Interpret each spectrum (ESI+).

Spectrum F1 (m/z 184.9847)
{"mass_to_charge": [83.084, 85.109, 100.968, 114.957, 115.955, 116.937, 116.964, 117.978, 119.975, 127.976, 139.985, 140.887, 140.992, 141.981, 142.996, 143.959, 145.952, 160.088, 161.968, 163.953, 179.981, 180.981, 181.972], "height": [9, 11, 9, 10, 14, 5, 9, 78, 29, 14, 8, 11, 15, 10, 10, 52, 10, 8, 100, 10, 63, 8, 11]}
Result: Reads as inorganic or metal-containing ion. Estimated probability 0.80. RT = 12.6 min

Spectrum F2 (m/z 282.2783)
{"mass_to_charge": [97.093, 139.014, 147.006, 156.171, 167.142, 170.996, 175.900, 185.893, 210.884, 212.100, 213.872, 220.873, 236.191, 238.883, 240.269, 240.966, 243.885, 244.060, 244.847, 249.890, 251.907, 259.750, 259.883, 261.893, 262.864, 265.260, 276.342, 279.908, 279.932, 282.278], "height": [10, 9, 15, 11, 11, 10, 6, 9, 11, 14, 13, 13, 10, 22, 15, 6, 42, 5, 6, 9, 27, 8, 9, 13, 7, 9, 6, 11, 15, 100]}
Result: Tentative composition C18H36NO+. Some main peaks are unassigned, so the spectrum may be mixed. RT = 12.9 min

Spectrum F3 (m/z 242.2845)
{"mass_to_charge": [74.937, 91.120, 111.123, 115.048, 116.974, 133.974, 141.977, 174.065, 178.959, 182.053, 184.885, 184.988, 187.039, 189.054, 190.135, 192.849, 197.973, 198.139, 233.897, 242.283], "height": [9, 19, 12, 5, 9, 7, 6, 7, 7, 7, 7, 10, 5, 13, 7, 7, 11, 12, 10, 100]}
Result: Tentative composition C16H36N+. RT = 12.4 min

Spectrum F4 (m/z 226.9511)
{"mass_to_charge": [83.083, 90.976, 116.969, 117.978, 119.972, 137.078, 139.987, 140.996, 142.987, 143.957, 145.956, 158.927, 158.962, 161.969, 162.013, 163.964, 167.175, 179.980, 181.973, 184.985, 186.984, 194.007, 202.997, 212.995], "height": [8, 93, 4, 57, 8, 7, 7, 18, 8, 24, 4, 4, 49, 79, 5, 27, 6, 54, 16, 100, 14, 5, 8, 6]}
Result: Reads as inorganic or metal-containing ion. Estimated probability 0.80. RT = 12.8 min

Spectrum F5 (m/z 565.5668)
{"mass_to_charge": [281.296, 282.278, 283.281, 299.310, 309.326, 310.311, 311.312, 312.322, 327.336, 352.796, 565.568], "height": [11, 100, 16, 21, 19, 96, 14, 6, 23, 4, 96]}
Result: Likely N-[2-(hexadecanoylamino)ethyl]octadecanamide, CCCCCCCCCCCCCCCCCC(=O)NCCNC(=O)CCCCCCCCCCCCCCC or a close isomer (C36H72N2O2, [M+H]+). Estimated probability 0.72. RT = 13.1 min.
Assigned peaks: 281.296 = C18H37N2+; 282.278 = C18H36NO+; 309.326 = C20H41N2+; 310.311 = C20H40NO+; 327.336 = C20H43N2O+; 565.568 = precursor
Chance of each structure for C36H72N2O2 [M+H]+: 0.72 N-[2-(hexadecanoylamino)ethyl]octadecanamide, CCCCCCCCCCCCCCCCCC(=O)NCCNC(=O)CCCCCCCCCCCCCCC; 0.28 other

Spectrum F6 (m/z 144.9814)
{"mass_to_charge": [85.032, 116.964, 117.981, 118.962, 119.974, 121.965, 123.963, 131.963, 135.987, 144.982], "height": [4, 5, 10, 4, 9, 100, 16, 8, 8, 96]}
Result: Reads as inorganic or metal-containing ion. Estimated probability 0.80. RT = 12.7 min

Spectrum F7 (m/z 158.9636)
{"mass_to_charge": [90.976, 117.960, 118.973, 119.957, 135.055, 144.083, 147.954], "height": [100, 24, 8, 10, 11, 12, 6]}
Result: Reads as inorganic or metal-containing ion. Estimated probability 0.80. RT = 12.9 min

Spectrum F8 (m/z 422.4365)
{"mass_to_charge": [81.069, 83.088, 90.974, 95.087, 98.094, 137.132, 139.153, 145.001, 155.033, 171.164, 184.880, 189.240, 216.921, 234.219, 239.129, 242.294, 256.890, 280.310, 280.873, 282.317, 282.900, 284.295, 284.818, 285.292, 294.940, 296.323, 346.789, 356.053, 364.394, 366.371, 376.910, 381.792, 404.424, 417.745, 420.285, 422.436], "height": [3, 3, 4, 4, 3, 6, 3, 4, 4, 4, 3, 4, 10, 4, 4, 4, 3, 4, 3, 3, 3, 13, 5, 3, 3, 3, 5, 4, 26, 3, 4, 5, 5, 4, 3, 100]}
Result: Tentative composition C28H56NO+. RT = 13.1 min

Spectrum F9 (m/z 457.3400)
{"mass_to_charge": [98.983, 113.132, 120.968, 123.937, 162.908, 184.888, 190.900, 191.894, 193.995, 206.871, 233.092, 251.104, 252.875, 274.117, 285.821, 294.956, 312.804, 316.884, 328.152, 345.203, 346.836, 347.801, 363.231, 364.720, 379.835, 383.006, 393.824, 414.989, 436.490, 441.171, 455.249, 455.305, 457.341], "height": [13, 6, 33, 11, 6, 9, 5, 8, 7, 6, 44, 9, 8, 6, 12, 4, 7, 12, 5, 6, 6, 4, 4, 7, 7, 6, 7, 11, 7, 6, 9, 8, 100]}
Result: Tentative composition C24H51NaO4P+. RT = 12.3 min

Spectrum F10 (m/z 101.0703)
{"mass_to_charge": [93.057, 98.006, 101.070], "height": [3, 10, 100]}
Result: Tentative composition C4H9N2O+. A better scan would help confirm this. RT = 13.1 min

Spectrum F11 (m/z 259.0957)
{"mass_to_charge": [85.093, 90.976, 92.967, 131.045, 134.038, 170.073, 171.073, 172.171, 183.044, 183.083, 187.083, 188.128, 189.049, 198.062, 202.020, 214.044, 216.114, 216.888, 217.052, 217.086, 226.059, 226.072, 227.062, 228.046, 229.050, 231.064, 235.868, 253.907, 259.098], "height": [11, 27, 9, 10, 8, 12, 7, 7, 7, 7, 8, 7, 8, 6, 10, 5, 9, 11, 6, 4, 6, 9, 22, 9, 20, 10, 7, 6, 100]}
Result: Ion formula C15H15O4+; adduct and structure open. A better scan would help confirm this. RT = 13.0 min

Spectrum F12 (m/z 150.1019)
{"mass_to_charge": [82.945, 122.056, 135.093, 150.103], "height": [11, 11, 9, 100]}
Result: Tentative composition C8H12N3+. RT = 13.0 min

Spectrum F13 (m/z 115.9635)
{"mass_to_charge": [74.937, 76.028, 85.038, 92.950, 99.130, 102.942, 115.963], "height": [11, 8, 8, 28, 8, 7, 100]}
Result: Reads as inorganic or metal-containing ion. A better scan would help confirm this. Estimated probability 0.76. RT = 12.6 min

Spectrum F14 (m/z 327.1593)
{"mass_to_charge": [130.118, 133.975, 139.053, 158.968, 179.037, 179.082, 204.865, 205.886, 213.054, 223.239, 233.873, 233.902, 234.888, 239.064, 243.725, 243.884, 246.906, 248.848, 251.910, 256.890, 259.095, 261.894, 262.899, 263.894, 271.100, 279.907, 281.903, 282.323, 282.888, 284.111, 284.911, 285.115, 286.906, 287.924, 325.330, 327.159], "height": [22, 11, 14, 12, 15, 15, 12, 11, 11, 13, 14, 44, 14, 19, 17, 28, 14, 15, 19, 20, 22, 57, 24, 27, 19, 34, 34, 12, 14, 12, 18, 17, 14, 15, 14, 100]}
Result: Ion formula C20H23O4+; adduct and structure open. A better scan would help confirm this. Some main peaks are unassigned, so the spectrum may be mixed. RT = 12.4 min

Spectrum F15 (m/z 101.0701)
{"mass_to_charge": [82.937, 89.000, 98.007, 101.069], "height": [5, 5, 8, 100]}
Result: Tentative composition C4H9N2O+. A better scan would help confirm this. RT = 12.5 min

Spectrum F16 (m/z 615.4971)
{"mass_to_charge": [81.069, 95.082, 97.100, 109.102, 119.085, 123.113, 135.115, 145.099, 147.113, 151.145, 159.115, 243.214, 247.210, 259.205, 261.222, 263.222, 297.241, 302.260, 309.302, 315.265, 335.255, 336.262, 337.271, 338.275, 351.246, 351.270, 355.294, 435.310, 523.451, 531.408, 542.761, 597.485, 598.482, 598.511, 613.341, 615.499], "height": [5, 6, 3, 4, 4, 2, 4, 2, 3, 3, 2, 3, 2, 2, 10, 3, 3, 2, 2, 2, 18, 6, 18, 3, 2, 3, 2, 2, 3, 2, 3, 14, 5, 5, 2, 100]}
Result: Tentative composition C39H67O5+. RT = 12.5 min.
Assigned peaks: 81.069 = C6H9+; 97.100 = C7H13+; 109.102 = C8H13+; 119.085 = C9H11+; 135.115 = C10H15+; 159.115 = C12H15+; 259.205 = C18H27O+; 261.222 = C18H29O+; 263.222 = C14H31O4+; 297.241 = C18H33O3+; 315.265 = C22H35O+; 335.255 = C21H35O3+; 337.271 = C21H37O3+; 435.310 = C26H43O5+; 523.451 = C36H59O2+; 597.485 = C39H65O4+; 615.499 = precursor

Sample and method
Sample origin: Citrus sinensis
Mass spectrometer: maXis 4G
Preparation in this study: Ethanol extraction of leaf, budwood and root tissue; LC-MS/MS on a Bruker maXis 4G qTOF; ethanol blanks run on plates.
Setting: orchard grove
Health: Sick
Strain: Ruby Red scion
Disease rating: 4
Genotype: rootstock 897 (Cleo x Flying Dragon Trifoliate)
Material: Budwood
Extract: ethanol
Project: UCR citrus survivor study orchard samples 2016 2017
